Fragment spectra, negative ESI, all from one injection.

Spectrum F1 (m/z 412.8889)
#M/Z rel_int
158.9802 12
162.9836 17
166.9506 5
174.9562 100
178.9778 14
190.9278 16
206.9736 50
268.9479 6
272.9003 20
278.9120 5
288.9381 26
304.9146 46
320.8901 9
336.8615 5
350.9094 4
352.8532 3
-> Reads as inorganic or metal-containing ion. Confidence 0.65.

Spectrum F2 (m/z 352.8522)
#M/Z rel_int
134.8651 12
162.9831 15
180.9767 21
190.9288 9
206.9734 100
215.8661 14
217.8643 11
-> Reads as inorganic or metal-containing ion. Confidence 0.80.

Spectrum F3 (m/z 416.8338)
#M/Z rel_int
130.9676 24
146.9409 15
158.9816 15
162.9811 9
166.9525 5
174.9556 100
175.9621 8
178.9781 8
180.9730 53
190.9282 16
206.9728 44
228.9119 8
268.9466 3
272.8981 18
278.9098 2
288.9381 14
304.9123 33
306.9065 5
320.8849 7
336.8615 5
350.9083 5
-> Reads as inorganic or metal-containing ion. Confidence 0.65.

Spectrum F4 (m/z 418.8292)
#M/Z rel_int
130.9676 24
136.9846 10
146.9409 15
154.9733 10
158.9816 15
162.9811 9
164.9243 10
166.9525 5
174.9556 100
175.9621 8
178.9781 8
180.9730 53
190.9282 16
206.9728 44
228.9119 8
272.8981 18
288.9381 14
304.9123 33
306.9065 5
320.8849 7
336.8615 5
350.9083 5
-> Reads as inorganic or metal-containing ion. Confidence 0.65.

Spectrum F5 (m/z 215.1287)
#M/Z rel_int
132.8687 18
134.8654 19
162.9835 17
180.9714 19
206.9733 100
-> Composition C11H19O4-; not identified further. Some main peaks are unassigned, so the spectrum may be mixed.

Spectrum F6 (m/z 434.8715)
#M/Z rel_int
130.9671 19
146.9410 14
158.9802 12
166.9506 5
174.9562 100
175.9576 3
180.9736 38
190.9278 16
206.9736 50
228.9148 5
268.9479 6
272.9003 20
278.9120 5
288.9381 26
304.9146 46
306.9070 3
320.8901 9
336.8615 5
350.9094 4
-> Reads as inorganic or metal-containing ion. Confidence 0.65.

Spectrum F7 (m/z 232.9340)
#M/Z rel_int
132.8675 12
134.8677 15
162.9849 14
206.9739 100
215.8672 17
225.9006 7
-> Reads as inorganic or metal-containing ion. Confidence 0.65.

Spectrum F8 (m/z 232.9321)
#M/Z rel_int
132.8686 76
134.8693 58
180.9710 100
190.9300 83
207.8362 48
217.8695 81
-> Reads as inorganic or metal-containing ion. Confidence 0.65.

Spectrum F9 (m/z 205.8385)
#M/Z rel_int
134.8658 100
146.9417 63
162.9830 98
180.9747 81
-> Reads as inorganic or metal-containing ion. Confidence 0.80.

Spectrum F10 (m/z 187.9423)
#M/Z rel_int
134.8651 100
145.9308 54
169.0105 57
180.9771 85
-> Reads as inorganic or metal-containing ion. Confidence 0.65.

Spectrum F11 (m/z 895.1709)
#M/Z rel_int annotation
132.8678 20
134.8651 22
190.9277 15
283.0648 14
289.0724 64 C15H13O6-
301.0729 100 C16H13O6-
441.0836 19 C22H17O10-
453.0814 53 C23H17O10-
591.1248 22
743.1586 48
895.1693 85 precursor
-> [M-H]- of C45H36O20; a weak lead is O=C(OC1Cc2c(O)cc(O)c(Cc3c(O)cc(O)c4c3OC(c3ccc(O)c(O)c3)C(OC(=O)c3cc(O)c(O)c(O)c3)C4)c2OC1c1ccc(O)c(O)c1)c1cc(O)c(O)c(O)c1 or something close to it. Confidence 0.50.
Candidates for C45H36O20 [M-H]-, with the chance of each: O=C(OC1Cc2c(O)cc(O)c(Cc3c(O)cc(O)c4c3OC(c3ccc(O)c(O)c3)C(OC(=O)c3cc(O)c(O)c(O)c3)C4)c2OC1c1ccc(O)c(O)c1)c1cc(O)c(O)c(O)c1, p=0.36; something else, p=0.64

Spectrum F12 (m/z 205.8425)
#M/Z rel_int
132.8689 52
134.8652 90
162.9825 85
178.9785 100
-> Reads as inorganic or metal-containing ion. Confidence 0.65.

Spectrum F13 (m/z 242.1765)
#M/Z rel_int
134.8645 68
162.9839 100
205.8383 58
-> Best ion formula, uncertain: C13H24NO3-. Some main peaks are unassigned, so the spectrum may be mixed.

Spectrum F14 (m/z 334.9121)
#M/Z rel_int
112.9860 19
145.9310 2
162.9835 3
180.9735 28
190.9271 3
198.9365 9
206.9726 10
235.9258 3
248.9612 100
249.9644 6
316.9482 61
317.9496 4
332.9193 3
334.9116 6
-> Reads as inorganic or metal-containing ion. Confidence 0.65.

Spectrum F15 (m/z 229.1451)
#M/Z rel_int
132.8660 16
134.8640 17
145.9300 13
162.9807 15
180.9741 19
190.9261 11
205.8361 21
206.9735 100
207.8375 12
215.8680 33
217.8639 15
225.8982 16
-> Best ion formula, uncertain: C12H21O4-. Some main peaks are unassigned, so the spectrum may be mixed.

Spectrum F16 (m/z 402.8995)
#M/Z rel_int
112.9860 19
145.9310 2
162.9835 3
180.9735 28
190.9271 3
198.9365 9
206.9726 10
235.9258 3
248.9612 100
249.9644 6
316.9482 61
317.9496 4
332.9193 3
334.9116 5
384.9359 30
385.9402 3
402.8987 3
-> Reads as inorganic or metal-containing ion. Confidence 0.65.

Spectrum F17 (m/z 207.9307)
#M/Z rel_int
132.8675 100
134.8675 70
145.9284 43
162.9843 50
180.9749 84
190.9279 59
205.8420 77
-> Reads as inorganic or metal-containing ion. Confidence 0.65.

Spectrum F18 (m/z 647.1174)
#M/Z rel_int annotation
125.0252 19
137.0246 19 C7H5O3-
139.0396 10 C7H7O3-
161.0234 4
164.0108 6
165.0187 17 C8H5O4-
167.0347 15 C8H7O4-
175.0397 5 C10H7O3-
177.0189 4 C9H5O4-
177.0561 5 C10H9O3-
179.0354 16 C9H7O4-
204.0432 4
219.0662 18 C12H11O4-
221.0457 8 C11H9O5-
261.0768 5 C14H13O5-
305.0665 100
341.0447 4
358.9855 9
497.0674 3
526.0195 5
611.1385 11 C30H27O14- (loss of HCl)
635.0988 9
-> Ion C30H28ClO14-, likely [M+Cl]- of C30H28O14; structure open. Confidence 0.85.
Candidates for C30H28O14 [M+Cl]-, with the chance of each: Oc1cc(O)c(CC(O)C(c2cc(O)c(O)c(O)c2)c2c(O)cc(O)c3c2OC(c2cc(O)c(O)c(O)c2)C(O)C3)c(O)c1, p=0.10; Oc1cc(O)c(CC(O)C(c2cc(O)c(O)c(O)c2)c2c(O)cc3c(c2O)CC(O)C(c2cc(O)c(O)c(O)c2)O3)c(O)c1, p=0.08; something else, p=0.82

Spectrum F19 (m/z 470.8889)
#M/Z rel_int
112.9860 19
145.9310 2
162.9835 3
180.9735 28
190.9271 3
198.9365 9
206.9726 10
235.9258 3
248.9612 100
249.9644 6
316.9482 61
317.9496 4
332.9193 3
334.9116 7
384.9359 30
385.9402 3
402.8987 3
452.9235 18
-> Reads as inorganic or metal-containing ion. Confidence 0.65.

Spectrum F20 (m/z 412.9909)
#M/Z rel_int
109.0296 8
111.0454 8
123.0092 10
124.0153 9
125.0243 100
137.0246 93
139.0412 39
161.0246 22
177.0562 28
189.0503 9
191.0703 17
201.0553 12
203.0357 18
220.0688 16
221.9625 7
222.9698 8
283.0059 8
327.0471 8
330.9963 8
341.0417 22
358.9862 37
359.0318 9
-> Fragments with one fitting formula: 139.0412 C7H7O3-, 111.0454 C6H7O2-.

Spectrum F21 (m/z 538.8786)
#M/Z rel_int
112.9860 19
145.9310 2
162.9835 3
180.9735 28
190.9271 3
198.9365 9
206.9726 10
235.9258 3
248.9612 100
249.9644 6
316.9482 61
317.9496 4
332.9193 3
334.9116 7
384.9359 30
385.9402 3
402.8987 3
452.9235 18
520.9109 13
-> Reads as inorganic or metal-containing ion. Confidence 0.65.

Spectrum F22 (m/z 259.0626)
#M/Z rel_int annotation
123.0091 7
125.0247 96
137.0246 68 C7H5O3- (loss of C7H6O2)
139.0410 35 C7H7O3- (loss of C7H4O2)
149.0612 7
151.0409 9 C8H7O3- (loss of C6H4O2)
159.0454 7 C10H7O2- (loss of C4H4O3)
161.0242 18 C9H5O3- (loss of C5H6O2)
164.0127 27
165.0193 81 C8H5O4- (loss of C6H6O)
167.0353 65 C8H7O4- (loss of C6H4O)
175.0384 36
177.0204 15 C9H5O4- (loss of C5H6O)
177.0548 22
179.0353 91 C9H7O4- (loss of C5H4O)
191.0714 11
201.0559 12 C12H9O3- (loss of C2H2O2)
203.0343 39 C11H7O4- (loss of C3H4O)
204.0416 23
219.0671 100
221.0463 55 C11H9O5- (loss of C3H2)
243.0665 10
-> Best ion formula, uncertain: C14H11O5-. Confidence 0.60.
